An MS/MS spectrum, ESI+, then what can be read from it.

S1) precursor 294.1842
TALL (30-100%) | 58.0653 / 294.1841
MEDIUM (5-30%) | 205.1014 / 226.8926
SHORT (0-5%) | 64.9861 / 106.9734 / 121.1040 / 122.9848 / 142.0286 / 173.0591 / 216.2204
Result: Ion formula probably C20H24NO+. (p = 0.61). RT 343 s.

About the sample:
Mass spectrometer: LTQ Orbitrap Elite
Run type: pooled QC
Data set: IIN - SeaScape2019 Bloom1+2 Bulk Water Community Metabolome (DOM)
